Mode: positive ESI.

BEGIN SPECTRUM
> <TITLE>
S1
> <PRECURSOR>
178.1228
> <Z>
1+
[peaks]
88.022[15.34]
91.054[14.99] "C7H7+ loss of C4H9NO"
111.968[4.07]
119.049[32.37] "C8H7O+ loss of C3H9N"
137.046[5.73]
137.065[5.96]
146.963[4.18]
155.975[3.81]
178.122[100.00] "C11H16NO+ precursor"
END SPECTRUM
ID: Ion formula C11H16NO+; adduct and structure open. A better scan would help confirm this. Estimated probability 0.97. RT = 2.9 min

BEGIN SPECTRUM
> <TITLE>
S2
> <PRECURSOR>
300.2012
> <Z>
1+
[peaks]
75.007[2.17]
76.946[2.21]
89.060[100.00] "C4H9O2+ from *CCOCCO"
90.063[4.71]
96.119[2.40]
133.086[69.73] "C6H13O3+ from *CCOCCOCCO"
134.090[2.32]
136.062[2.41]
166.073[14.88]
168.052[13.37]
177.112[16.99]
283.175[45.14] "C12H27O7+ loss of NH3"
284.178[9.72]
END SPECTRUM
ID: [M+NH4]+ of C12H26O7, probably Hexaethylene glycol, OCCOCCOCCOCCOCCOCCO. Likely class: Organooxygen compounds. Estimated probability 0.71. RT = 2.9 min.
Ranked candidates for C12H26O7 [M+NH4]+: Hexaethylene glycol, OCCOCCOCCOCCOCCOCCO, p=71%; none of these, p=29%

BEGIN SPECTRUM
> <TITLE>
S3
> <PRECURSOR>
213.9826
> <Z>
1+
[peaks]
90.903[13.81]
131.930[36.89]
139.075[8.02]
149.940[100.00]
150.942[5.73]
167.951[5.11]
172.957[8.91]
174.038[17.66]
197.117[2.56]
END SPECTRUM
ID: Reads as inorganic or metal-containing ion. Estimated probability 0.80. RT = 2.9 min

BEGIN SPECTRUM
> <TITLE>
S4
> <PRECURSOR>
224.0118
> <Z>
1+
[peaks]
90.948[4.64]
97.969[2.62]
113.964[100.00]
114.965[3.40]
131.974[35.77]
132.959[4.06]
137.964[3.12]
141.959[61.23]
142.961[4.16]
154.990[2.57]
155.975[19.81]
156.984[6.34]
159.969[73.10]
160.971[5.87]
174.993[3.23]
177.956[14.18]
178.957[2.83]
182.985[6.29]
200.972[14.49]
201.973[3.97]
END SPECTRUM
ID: Reads as inorganic or metal-containing ion. Estimated probability 0.80. RT = 2.9 min

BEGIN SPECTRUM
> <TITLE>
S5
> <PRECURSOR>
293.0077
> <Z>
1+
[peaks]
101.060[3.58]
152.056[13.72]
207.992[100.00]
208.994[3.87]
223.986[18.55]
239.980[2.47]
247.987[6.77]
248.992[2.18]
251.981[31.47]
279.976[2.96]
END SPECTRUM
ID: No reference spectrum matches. Tentative formulas, best first: C8H9N2O8S+ 0.21. RT = 3.0 min

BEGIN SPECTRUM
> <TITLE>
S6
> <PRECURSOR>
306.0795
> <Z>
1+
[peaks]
91.054[5.29] "C7H7+"
152.057[6.12] "C5H6N5O+ loss of C5H7NaO4"
156.077[10.68] "C6H10N3O2+ loss of C4H3N2NaO3"
174.039[100.00] "C5H5N5NaO+ loss of C5H8O4"
306.081[24.34] "C10H13N5NaO5+ precursor"
END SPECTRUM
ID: Ion formula probably C10H13N5NaO5+. Estimated probability 0.63. RT = 3.0 min.
Ranked candidates for C10H13N5O5 [M+Na]+: Guanosine, Nc1nc2c(ncn2C2OC(CO)C(O)C2O)c(=O)[nH]1, p=12%; none of these, p=88%

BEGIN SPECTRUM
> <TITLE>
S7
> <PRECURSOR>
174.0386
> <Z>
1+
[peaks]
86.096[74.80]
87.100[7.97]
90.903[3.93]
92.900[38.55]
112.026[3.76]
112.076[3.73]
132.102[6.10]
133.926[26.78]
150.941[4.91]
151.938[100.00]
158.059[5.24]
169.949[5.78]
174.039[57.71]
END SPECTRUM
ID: Reads as inorganic or metal-containing ion. A better scan would help confirm this. Estimated probability 0.78. RT = 3.0 min

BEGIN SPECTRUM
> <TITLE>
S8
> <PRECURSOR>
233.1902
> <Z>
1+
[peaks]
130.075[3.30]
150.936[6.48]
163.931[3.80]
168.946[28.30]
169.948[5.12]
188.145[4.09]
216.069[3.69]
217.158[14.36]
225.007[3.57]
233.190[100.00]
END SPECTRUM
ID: Ion formula probably C16H25O+. A better scan would help confirm this. RT = 3.0 min

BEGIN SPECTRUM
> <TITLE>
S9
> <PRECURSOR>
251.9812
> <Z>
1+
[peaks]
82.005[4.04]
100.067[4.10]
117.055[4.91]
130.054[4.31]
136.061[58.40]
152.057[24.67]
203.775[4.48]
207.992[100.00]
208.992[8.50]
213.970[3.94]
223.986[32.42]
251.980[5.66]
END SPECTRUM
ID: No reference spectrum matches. No confident formula. Neutral losses: CO to 223.986, CO2 to 207.992. RT = 3.0 min

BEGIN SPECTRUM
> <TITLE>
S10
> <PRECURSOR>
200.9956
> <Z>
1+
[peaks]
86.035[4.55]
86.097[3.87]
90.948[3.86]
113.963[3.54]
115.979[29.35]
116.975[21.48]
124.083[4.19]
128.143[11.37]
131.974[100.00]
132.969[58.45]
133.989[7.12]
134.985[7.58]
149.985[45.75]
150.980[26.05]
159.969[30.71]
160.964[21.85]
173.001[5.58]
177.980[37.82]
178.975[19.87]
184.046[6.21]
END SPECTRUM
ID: Reads as inorganic or metal-containing ion. Estimated probability 0.80. RT = 3.0 min

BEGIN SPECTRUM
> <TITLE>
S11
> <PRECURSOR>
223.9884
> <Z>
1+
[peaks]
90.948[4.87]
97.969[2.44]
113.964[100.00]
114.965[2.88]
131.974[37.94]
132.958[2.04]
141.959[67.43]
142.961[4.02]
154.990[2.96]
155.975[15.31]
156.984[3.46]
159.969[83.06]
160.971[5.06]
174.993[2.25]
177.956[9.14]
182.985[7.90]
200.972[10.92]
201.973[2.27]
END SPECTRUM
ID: Reads as inorganic or metal-containing ion. Estimated probability 0.80. RT = 3.0 min

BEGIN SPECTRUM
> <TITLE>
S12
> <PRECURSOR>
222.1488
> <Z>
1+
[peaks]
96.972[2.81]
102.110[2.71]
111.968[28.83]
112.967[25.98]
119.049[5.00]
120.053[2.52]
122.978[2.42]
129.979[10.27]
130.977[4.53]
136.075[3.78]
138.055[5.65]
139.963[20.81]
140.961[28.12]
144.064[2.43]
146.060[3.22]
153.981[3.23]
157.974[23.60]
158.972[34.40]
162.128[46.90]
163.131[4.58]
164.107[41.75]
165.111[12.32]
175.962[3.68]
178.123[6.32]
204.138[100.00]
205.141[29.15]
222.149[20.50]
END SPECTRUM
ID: Ion formula C13H20NO2+; adduct and structure open. RT = 3.1 min

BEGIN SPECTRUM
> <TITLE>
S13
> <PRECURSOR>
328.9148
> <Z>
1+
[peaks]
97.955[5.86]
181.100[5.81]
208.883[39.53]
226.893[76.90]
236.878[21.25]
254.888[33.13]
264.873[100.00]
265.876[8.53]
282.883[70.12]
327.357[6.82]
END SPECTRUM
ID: Reads as inorganic or metal-containing ion. Estimated probability 0.80. RT = 3.1 min

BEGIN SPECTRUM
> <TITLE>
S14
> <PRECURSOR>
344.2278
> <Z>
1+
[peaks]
88.076[2.08]
89.060[100.00] "C4H9O2+"
107.070[2.22]
133.086[66.65] "C6H13O3+"
134.089[4.21]
177.112[12.79] "C8H17O4+ loss of C6H17NO4"
239.149[2.77]
285.111[2.02]
327.201[28.71] "C14H31O8+ loss of NH3"
328.205[7.65]
END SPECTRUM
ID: Tentatively heptaethylene glycol, OCCOCCOCCOCCOCCOCCOCCO (C14H30O8, [M+NH4]+). Likely class: Organooxygen compounds. Estimated probability 0.67. RT = 3.1 min.
Ranked candidates for C14H30O8 [M+NH4]+: heptaethylene glycol, OCCOCCOCCOCCOCCOCCOCCO, p=67%; none of these, p=33%

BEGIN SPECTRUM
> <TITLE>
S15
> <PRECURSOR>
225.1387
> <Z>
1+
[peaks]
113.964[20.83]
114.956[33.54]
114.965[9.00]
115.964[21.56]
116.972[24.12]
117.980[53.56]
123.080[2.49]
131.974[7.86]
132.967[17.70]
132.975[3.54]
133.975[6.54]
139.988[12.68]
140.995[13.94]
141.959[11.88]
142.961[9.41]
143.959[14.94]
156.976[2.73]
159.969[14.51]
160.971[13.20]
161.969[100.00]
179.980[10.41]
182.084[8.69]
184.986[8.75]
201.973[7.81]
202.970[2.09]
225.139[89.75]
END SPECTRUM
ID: Reads as inorganic or metal-containing ion. Estimated probability 0.80. RT = 3.2 min

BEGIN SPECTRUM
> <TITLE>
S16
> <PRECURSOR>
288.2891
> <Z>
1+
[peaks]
88.076[22.11] "C4H10NO+"
106.086[30.86] "C4H12NO2+ loss of C13H26"
123.139[2.81]
140.076[2.83]
200.041[3.35]
288.289[100.00] "C17H38NO2+ precursor"
END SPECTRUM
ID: Ion formula C17H38NO2+; adduct and structure open. Estimated probability 1.00. RT = 3.2 min.
Ranked candidates for C17H34O2 [M+NH4]+: FA 17:0, CCCCCCCCCCCCCCCCC(=O)O, p=30%; Methyl hexadecanoate, CCCCCCCCCCCCCCCC(=O)OC, p=22%; none of these, p=48%

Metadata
Species: Homo sapiens
Mass spectrometer: Q Exactive
Preparation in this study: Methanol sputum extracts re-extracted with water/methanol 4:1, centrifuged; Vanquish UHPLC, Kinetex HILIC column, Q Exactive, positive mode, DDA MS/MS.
Extract: methanol, then water/methanol 4:1
Method: HILIC positive DDA Q Exactive
Clinical group: cystic fibrosis
Material: sputum
Treatment: tobramycin
Project: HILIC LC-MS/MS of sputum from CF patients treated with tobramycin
